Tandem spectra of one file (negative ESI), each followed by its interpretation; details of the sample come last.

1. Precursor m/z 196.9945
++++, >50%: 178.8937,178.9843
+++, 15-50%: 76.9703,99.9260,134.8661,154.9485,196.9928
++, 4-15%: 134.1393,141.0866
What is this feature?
Likely inorganic or metal-containing ion. (p = 0.80) The spectrum may be mixed. Elutes at 19.1 min. Collision energy 77.

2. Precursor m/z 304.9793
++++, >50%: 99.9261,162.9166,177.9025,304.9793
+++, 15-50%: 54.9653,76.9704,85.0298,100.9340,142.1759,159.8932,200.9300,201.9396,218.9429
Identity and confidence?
Likely inorganic or metal-containing ion. (p = 0.80). Elutes at 19.1 min. Collision energy 77.

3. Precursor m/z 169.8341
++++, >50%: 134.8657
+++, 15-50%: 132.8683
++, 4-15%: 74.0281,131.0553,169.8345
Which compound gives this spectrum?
Likely inorganic or metal-containing ion. A better scan would help confirm this. (p = 0.78). Elutes at 19.1 min. Collision energy 77.

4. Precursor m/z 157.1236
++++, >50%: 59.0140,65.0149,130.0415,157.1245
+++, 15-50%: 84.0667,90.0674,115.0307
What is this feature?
C9H17O2-; most likely C9H18O2 as [M-H]-. No structure assigned. The spectrum may be mixed. Elutes at 19.1 min. Collision energy 77.

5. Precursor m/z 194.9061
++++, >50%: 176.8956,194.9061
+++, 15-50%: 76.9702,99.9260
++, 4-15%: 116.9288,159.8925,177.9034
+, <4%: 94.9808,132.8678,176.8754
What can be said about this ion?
Likely inorganic or metal-containing ion. (p = 0.80). Elutes at 19.1 min. Collision energy 77.

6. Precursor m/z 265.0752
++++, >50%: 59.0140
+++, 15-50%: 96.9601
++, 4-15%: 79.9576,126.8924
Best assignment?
Tentative composition C10H17O6S-. A better scan would help confirm this. (p = 0.87). Elutes at 19.1 min. Collision energy 77.
Peak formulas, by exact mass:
- m/z 96.9601 HO4S-
- m/z 59.0140 C2H3O2-

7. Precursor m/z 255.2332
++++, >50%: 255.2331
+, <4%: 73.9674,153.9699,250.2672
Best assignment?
Tentative composition C16H31O2-. Elutes at 19.1 min. Collision energy 77.

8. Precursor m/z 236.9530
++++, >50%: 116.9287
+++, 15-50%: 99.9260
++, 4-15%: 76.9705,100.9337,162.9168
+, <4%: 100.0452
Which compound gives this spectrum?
Likely inorganic or metal-containing ion. A better scan would help confirm this. (p = 0.78). Elutes at 19.1 min. Collision energy 77.

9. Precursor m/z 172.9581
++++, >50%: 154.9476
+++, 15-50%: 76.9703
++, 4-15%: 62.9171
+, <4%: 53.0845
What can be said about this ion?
Tentative composition C2H5O5S2-. A better scan would help confirm this. (p = 0.84). Elutes at 19.1 min. Collision energy 77.
Peak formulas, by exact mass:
- m/z 154.9476 C2H3O4S2- (loss of H2O)
- m/z 76.9703 CHO2S- (loss of CH4O3S)

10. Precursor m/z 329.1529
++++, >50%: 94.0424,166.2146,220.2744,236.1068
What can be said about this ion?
Ion formula C17H26ClO4-; adduct and structure open. Another ion of the same compound would help confirm this. Elutes at 19.1 min. Collision energy 77.

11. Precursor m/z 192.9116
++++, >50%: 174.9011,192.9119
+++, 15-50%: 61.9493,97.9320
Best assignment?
Likely inorganic or metal-containing ion. A better scan would help confirm this. (p = 0.78). Elutes at 19.1 min. Collision energy 77.

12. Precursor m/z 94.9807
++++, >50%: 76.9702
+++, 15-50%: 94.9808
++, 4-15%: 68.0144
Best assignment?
Ion formula CH3O3S-; adduct and structure open. A better scan would help confirm this. (p = 0.94). Elutes at 19.1 min. Collision energy 77.
Peak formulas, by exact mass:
- m/z 94.9808 CH3O3S- precursor
- m/z 76.9702 CHO2S- (loss of H2O)
Chance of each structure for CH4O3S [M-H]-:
- Methanesulfonic acid, CS(=O)(=O)O (21%)
- C=S(=O)(O)O (4%)
- other (75%)

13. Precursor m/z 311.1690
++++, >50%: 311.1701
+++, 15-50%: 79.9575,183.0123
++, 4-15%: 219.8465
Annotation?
C17H27O3S-; most likely C17H28O3S as [M-H]-. No structure assigned. (p = 0.73). Elutes at 19.1 min. Collision energy 77.
Peak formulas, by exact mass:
- m/z 311.1701 C17H27O3S- precursor
- m/z 183.0123 C8H7O3S-
Chance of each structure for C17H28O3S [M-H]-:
- 4-undecylbenzenesulfonic acid, CCCCCCCCCCCc1ccc(S(=O)(=O)O)cc1 (20%)
- 4-undecan-2-ylbenzenesulfonic acid, CCCCCCCCCC(C)c1ccc(S(=O)(=O)O)cc1 (3%)
- other (77%)

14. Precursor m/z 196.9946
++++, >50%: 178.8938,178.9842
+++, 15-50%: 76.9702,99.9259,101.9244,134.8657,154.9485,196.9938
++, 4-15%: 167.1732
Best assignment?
Likely inorganic or metal-containing ion. (p = 0.80) The spectrum may be mixed. Elutes at 19.1 min. Collision energy 77.

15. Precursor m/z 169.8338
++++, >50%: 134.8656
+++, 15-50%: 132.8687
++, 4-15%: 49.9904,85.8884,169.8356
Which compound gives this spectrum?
Likely inorganic or metal-containing ion. A better scan would help confirm this. (p = 0.78). Elutes at 19.2 min. Collision energy 77.

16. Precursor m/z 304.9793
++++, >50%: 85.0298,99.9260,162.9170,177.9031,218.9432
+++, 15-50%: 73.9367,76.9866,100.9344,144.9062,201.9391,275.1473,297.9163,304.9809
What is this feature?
Likely inorganic or metal-containing ion. (p = 0.80). Elutes at 19.2 min. Collision energy 77.

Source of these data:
Source: Escherichia coli
Acquired on: Thermo Orbitrap Exploris 240
Sample metadata: dose: 4x MIC; material: bacterial cell pellet; time: 0 h; strain: clinical isolate
Study: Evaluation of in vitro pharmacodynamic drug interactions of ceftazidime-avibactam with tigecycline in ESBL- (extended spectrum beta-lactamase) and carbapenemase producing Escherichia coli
